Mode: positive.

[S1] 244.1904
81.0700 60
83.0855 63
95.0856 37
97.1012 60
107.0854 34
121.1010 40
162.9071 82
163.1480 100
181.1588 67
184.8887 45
C13H26NO3+; most likely C13H25NO3 as [M+H]+. No structure assigned. It comes off at 5.6 min.
Fragment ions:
181.1588 C12H21O+ (CH5NO2 lost)
163.1480 C12H19+ (CH7NO3 lost)
121.1010 C9H13+ (C4H13NO3 lost)
107.0854 C8H11+ (C5H15NO3 lost)
97.1012 C7H13+ (C6H13NO3 lost)
95.0856 C7H11+ (C6H15NO3 lost)
83.0855 C6H11+ (C7H15NO3 lost)
81.0700 C6H9+ (C7H17NO3 lost)

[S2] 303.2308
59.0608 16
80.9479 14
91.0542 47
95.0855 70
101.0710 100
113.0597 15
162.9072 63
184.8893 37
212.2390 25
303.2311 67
Composition C20H31O2+; not identified further. It comes off at 5.6 min.

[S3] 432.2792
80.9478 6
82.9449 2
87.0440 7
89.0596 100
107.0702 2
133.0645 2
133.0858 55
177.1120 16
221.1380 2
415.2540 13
[M+NH4]+ of C18H38O10, probably Nonaethylene glycol, OCCOCCOCCOCCOCCOCCOCCOCCOCCO. It comes off at 5.7 min.
Fragment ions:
415.2540 C18H39O10+ (NH3 lost)
177.1120 C8H17O4+ (piece *CCOCCOCCOCCO)
133.0858 C6H13O3+ (piece *CCOCCOCCO)
89.0596 C4H9O2+ (piece *CCOCCO)
87.0440 C4H7O2+
Structure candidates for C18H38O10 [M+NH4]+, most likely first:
Nonaethylene glycol, OCCOCCOCCOCCOCCOCCOCCOCCOCCO 0.88
other 0.12

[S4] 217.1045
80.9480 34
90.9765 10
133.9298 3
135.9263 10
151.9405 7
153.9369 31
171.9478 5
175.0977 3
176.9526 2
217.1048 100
Likely inorganic or metal-containing ion. It comes off at 5.7 min.

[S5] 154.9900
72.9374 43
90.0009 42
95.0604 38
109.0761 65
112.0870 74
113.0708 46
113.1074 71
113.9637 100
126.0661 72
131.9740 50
Probably not a sample metabolite as such: iron adduct ion, FeC4H7N2O+. It comes off at 5.7 min.

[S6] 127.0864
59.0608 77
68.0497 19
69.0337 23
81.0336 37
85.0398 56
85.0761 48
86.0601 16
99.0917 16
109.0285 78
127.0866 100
C6H11N2O+; most likely C6H10N2O as [M+H]+. No structure assigned. It comes off at 5.7 min.
Fragment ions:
127.0866 C6H11N2O+ (precursor)
99.0917 C5H11N2+ (CO lost)
86.0601 C4H8NO+ (C2H3N lost)
85.0761 C4H9N2+ (C2H2O lost)
85.0398 C3H5N2O+ (C3H6 lost)
81.0336 C5H5O+ (CH6N2 lost)
69.0337 C4H5O+ (C2H6N2 lost)
68.0497 C4H6N+ (C2H5NO lost)
59.0608 C2H7N2+ (C4H4O lost)
Structure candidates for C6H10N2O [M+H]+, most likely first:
2,4-dimethyl-4,5-dihydro-1H-pyrimidin-6-one, CC1=NC(C)CC(=O)N1 0.51
2,5-dimethyl-4,5-dihydro-1H-pyrimidin-6-one, CC1=NCC(C)C(=O)N1 0.12
2-methyl-1,4,5,6-tetrahydro-1,3-diazepin-7-one, CC1=NCCCC(=O)N1 0.05
other 0.32

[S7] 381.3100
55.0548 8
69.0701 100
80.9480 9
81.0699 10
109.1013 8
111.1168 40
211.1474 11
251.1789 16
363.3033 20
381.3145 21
Ion formula probably C22H41N2O3+. This spectrum alone may not be enough to confirm it. It comes off at 5.7 min.
Fragment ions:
381.3145 C22H41N2O3+ (precursor)
111.1168 C8H15+
109.1013 C8H13+
81.0699 C6H9+
69.0701 C5H9+
55.0548 C4H7+

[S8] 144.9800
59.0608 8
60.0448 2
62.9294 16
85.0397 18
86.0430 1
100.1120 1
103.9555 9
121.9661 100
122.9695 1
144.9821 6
Likely inorganic or metal-containing ion. This scan alone may not settle the call. It comes off at 5.7 min.

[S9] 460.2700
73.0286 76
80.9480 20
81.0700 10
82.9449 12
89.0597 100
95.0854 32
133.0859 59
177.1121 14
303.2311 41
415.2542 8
By mass alone: 95.0854 C7H11+, 89.0597 C4H9O2+, 81.0700 C6H9+, 73.0286 C3H5O2+. Possible markers: 89.0597 (polyethylene glycol unit). Candidate ion formulas, none certain: C26H38NO6+ (score 0.32, explains 75%). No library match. It comes off at 5.7 min.

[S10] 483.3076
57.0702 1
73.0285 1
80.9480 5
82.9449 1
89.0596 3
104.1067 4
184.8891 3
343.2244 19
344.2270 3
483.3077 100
By mass alone: 104.1067 C5H14NO+, 89.0596 C4H9O2+, 57.0702 C4H9+. Possible markers: 104.1067 (choline). No confident formula. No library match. It comes off at 5.7 min.

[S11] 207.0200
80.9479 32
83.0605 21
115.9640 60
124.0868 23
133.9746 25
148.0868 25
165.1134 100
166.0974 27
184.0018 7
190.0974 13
No confident formula. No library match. It comes off at 5.7 min.

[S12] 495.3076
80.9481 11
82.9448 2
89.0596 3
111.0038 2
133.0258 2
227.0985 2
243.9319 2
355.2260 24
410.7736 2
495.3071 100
Ion formula probably C29H44NaO5+. Another ion of the same compound would help confirm this. It comes off at 5.7 min.
Fragment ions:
495.3071 C29H44NaO5+ (precursor)
133.0258 C6H6NaO2+

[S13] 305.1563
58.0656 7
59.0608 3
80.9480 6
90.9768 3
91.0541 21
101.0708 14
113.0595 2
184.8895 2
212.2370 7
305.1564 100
Composition C12H26NaO7+; not identified further. Another ion of the same compound would help confirm this. It comes off at 5.8 min.

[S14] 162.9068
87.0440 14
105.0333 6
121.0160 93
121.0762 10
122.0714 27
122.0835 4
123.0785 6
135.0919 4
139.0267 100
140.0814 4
No confident formula. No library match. It comes off at 5.8 min.

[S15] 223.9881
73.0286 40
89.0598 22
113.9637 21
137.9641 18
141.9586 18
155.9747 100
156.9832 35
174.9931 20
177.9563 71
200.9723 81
Likely inorganic or metal-containing ion. It comes off at 5.8 min.

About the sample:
Source given for the study: environmental samples
Mass spectrometer: Q Exactive
Study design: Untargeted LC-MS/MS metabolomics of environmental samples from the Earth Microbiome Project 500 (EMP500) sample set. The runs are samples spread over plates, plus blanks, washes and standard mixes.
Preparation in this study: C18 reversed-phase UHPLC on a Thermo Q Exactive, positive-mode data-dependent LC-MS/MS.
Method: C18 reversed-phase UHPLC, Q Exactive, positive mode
Study: EMP 500 Metabolomics
Tags: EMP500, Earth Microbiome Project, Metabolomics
